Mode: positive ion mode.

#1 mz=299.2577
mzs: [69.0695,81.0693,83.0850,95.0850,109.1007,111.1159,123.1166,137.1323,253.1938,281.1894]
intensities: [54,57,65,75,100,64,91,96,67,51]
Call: Composition C18H35O3+; not identified further. tR 19.8 min.

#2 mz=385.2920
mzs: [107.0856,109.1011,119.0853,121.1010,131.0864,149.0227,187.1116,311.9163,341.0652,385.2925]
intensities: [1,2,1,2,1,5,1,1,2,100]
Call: Composition C20H42NaO5+; not identified further. This ion alone may not settle the call. tR 20.4 min.

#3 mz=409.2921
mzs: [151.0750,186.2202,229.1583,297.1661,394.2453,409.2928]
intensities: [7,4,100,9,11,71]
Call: Unknown. tR 21.5 min.

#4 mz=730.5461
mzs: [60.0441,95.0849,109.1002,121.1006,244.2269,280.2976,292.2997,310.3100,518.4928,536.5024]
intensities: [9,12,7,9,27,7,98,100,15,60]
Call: [M+H]+ of C40H75NO10; a weak lead is CCCCCCC=CCCCCCCCCCC(O)C(COC1OC(C(=O)O)C(O)C(O)C1O)NC(=O)C(O)CCCCCCCCCCCC or something close to it. Class: Sphingolipids. Confidence 0.66. tR 22.2 min.
Fragment ions: m/z 536.5024 C34H66NO3+ loss of C6H10O7 | m/z 518.4928 C34H64NO2+ | m/z 310.3100 C20H40NO+ | m/z 292.2997 C20H38N+ | m/z 244.2269 C14H30NO2+ | m/z 121.1006 C9H13+ | m/z 109.1002 C8H13+ | m/z 95.0849 C7H11+ | m/z 60.0441 C2H6NO+
Possible structures for C40H75NO10 [M+H]+ (probability): CCCCCCC=CCCCCCCCCCC(O)C(COC1OC(C(=O)O)C(O)C(O)C1O)NC(=O)C(O)CCCCCCCCCCCC (0.66) | something else (0.34)

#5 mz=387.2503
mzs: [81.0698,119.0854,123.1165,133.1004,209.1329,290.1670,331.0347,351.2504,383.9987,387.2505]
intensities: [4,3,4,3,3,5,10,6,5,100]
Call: Tentative composition C22H36NaO4+. tR 20.8 min.

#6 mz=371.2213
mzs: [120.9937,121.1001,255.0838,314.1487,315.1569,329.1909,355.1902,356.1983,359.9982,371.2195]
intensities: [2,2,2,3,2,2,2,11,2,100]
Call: Tentative composition C23H31O4+. tR 21.6 min.

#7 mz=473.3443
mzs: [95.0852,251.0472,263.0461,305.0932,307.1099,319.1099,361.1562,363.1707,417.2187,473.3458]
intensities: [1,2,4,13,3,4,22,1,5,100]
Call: Composition C24H50NaO7+; not identified further. This ion alone may not settle the call. tR 21.6 min.

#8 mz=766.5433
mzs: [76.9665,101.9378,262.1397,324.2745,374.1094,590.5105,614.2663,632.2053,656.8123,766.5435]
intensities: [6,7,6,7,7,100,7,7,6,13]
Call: Tentative composition C41H77NNaO10+. Confidence 0.59. tR 22.7 min.
Fragment ions: m/z 766.5435 C41H77NNaO10+ precursor | m/z 590.5105 C35H69NNaO4+ loss of C6H8O6

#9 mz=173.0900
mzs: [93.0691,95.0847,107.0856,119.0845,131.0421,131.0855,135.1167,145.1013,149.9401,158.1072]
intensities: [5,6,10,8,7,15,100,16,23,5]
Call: No confident match or formula. tR 21.4 min.

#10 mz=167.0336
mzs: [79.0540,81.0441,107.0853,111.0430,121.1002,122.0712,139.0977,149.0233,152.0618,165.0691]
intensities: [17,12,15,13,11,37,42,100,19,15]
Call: Likely formula C8H6O4 ([M+H]+, ion C8H7O4+). tR 18.1 min.

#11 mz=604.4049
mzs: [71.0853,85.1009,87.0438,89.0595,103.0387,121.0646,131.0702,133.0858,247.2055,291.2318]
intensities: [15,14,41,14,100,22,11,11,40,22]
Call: [M+NH4]+ of C31H54O10; a weak lead is CCCCCCCCCc1ccc(OCCOCCOCCOCCOCCOCCOCCOCC(=O)O)cc1 or something close to it. Class: Phenol ethers. Confidence 0.52. tR 19.4 min.
Fragment ions: m/z 291.2318 C19H31O2+ | m/z 247.2055 C17H27O+ | m/z 133.0858 C6H13O3+ | m/z 131.0702 C6H11O3+ | m/z 121.0646 C8H9O+ | m/z 103.0387 C4H7O3+ | m/z 89.0595 C4H9O2+ | m/z 87.0438 C4H7O2+ | m/z 85.1009 C6H13+ | m/z 71.0853 C5H11+
Possible structures for C31H54O10 [M+NH4]+ (probability): CCCCCCCCCc1ccc(OCCOCCOCCOCCOCCOCCOCCOCC(=O)O)cc1 (0.39) | CCC(C)CCC(CC)c1ccc(OCCOCCOCCOCCOCCOCCOCCOCC(=O)O)cc1 (0.05) | CCCCCCC(C)(C)c1ccc(OCCOCCOCCOCCOCCOCCOCCOCC(=O)O)cc1 (in silico) (0.03) | something else (0.53)

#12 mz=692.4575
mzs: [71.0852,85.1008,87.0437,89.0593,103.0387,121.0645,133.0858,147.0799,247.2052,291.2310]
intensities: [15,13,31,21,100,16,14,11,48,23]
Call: [M+NH4]+ of C35H62O12; a weak lead is CCCCCCCCCc1ccc(OCCOCCOCCOCCOCCOCCOCCOCCOCCOCC(=O)O)cc1 or something close to it. Confidence 0.53. tR 19.4 min.
Fragment ions: m/z 291.2310 C19H31O2+ | m/z 247.2052 C17H27O+ | m/z 147.0799 C10H11O+ | m/z 133.0858 C6H13O3+ | m/z 121.0645 C8H9O+ | m/z 103.0387 C4H7O3+ | m/z 89.0593 C4H9O2+ | m/z 87.0437 C4H7O2+ | m/z 85.1008 C6H13+ | m/z 71.0852 C5H11+
Possible structures for C35H62O12 [M+NH4]+ (probability): CCCCCCCCCc1ccc(OCCOCCOCCOCCOCCOCCOCCOCCOCCOCC(=O)O)cc1 (0.42) | CCC(C)CCC(CC)c1ccc(OCCOCCOCCOCCOCCOCCOCCOCCOCCOCC(=O)O)cc1 (0.06) | something else (0.52)

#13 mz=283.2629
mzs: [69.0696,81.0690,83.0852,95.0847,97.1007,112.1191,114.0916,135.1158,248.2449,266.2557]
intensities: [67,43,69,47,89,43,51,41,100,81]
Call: Likely formula C18H34O2 ([M+H]+, ion C18H35O2+). tR 20.7 min.

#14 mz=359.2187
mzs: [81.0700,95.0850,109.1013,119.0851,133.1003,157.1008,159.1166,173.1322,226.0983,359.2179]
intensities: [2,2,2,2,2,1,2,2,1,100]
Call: Tentative composition C20H32NaO4+. Confidence 0.86. tR 19.8 min.
Fragment ions: m/z 359.2179 C20H32NaO4+ precursor | m/z 173.1322 C13H17+ loss of C7H15NaO4 | m/z 159.1166 C12H15+ | m/z 157.1008 C12H13+ | m/z 133.1003 C10H13+ | m/z 119.0851 C9H11+ | m/z 109.1013 C8H13+ | m/z 95.0850 C7H11+ | m/z 81.0700 C6H9+

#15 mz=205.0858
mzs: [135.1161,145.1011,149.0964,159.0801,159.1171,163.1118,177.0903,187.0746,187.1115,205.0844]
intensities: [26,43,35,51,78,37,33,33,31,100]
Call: Tentative composition C12H13O3+. tR 26.2 min.

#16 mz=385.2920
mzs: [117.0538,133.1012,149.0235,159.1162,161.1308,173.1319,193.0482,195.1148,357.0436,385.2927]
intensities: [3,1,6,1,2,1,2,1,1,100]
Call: Composition C20H42NaO5+; not identified further. This ion alone may not settle the call. tR 19.9 min.

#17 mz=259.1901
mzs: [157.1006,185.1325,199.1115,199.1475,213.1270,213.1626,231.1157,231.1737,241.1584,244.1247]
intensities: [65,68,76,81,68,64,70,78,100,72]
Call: No annotation. tR 17.7 min.

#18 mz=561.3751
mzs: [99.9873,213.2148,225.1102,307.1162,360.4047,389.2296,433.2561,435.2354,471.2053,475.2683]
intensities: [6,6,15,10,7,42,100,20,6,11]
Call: Tentative composition C28H58KO8+. This ion alone may not settle the call. Confidence 0.72. tR 21.8 min.
Fragment ions: m/z 435.2354 C19H40KO8+ loss of C9H18 | m/z 433.2561 C20H42KO7+ loss of C8H16O | m/z 389.2296 C18H38KO6+ loss of C10H20O2

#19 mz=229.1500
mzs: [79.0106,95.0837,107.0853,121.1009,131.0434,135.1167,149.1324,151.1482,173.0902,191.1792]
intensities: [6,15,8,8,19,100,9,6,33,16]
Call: By mass alone: 151.1482 C11H19+. tR 19.9 min.

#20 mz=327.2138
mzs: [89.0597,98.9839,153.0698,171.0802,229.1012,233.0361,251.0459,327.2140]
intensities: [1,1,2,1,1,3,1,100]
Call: Composition C16H32NaO5+; not identified further. This ion alone may not settle the call. tR 19.0 min.

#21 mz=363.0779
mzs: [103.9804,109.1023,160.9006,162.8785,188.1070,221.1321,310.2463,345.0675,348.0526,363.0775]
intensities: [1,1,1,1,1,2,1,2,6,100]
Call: Neutral losses: H2O to 345.0675. tR 21.9 min.

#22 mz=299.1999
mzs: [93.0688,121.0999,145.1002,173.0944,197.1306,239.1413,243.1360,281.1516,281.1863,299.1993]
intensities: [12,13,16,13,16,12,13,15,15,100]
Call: Tentative composition C20H27O2+. tR 20.6 min.

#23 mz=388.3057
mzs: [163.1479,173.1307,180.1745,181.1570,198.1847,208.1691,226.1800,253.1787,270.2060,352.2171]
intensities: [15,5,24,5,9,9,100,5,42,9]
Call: Ranked ion formulas (unconfirmed): C21H42NO5+, score 0.65. Assuming C21H42NO5+: fragments: 270.2060 C15H28NO3+, 226.1800 C13H24NO2+, 208.1691 C13H22NO+, 198.1847 C12H24NO+, 180.1745 C12H22N+, 163.1479 C12H19+. tR 18.0 min.

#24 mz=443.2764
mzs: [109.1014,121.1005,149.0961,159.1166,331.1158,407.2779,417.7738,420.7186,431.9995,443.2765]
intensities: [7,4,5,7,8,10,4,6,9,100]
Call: Composition C25H40NaO5+; not identified further. This scan alone may not settle the call. tR 20.8 min.

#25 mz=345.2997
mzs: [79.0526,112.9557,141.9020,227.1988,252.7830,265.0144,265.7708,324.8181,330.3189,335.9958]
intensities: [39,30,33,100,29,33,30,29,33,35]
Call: Composition C20H41O4+; not identified further. This scan alone may not settle the call. tR 21.7 min.

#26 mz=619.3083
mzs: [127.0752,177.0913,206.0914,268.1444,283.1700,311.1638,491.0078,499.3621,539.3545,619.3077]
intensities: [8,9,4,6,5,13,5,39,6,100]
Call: By mass alone: 127.0752 C7H11O2+. tR 21.6 min.

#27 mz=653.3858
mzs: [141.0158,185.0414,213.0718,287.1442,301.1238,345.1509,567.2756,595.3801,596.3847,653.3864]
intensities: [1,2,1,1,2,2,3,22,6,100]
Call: Tentative composition C33H58NaO11+. Confidence 0.65. tR 19.4 min.
Fragment ions: m/z 653.3864 C33H58NaO11+ precursor | m/z 595.3801 C31H56NaO9+ loss of C2H2O2 | m/z 567.2756 C27H44NaO11+ loss of C6H14 | m/z 345.1509 C14H26NaO8+ | m/z 185.0414 C6H10NaO5+ | m/z 141.0158 C4H6NaO4+
Possible structures for C33H58O11 [M+Na]+ (probability): CCCCCCCCCc1ccc(OCCOCCOCCOCCOCCOCCOCCOCCOCC(=O)O)cc1 (in silico) (0.11) | something else (0.89)

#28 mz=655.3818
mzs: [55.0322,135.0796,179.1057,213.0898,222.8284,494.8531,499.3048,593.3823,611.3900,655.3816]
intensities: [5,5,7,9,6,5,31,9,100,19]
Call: Tentative composition C36H56NaO9+. Confidence 0.79. tR 19.9 min.
Fragment ions: m/z 655.3816 C36H56NaO9+ precursor | m/z 611.3900 C35H56NaO7+ loss of CO2 | m/z 499.3048 C30H43O6+ loss of C6H13NaO3 | m/z 213.0898 C14H13O2+ | m/z 179.1057 C11H15O2+ | m/z 135.0796 C9H11O+

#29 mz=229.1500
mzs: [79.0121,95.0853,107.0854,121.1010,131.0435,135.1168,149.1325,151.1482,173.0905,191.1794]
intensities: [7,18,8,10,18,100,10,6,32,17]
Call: By mass alone: 151.1482 C11H19+. tR 21.3 min.

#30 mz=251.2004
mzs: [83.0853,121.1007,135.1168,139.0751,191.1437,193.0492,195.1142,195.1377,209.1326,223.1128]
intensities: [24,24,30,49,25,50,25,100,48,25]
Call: Composition C16H27O2+; not identified further. tR 18.0 min.

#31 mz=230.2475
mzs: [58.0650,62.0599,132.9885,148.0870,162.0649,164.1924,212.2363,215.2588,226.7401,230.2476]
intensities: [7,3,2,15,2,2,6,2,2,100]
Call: Likely formula C14H31NO ([M+H]+, ion C14H32NO+). tR 24.8 min.

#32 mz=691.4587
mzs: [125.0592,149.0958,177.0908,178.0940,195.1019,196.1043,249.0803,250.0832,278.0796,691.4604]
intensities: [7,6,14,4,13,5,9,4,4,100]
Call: By mass alone: 149.0958 C10H13O+, 125.0592 C7H9O2+. tR 20.2 min.

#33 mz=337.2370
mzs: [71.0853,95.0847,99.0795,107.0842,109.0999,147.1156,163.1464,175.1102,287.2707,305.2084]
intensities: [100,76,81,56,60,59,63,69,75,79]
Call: Composition C20H33O4+; not identified further. tR 20.6 min.

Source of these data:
Source given for the study: environmental samples
Acquired on: Q Exactive
Preparation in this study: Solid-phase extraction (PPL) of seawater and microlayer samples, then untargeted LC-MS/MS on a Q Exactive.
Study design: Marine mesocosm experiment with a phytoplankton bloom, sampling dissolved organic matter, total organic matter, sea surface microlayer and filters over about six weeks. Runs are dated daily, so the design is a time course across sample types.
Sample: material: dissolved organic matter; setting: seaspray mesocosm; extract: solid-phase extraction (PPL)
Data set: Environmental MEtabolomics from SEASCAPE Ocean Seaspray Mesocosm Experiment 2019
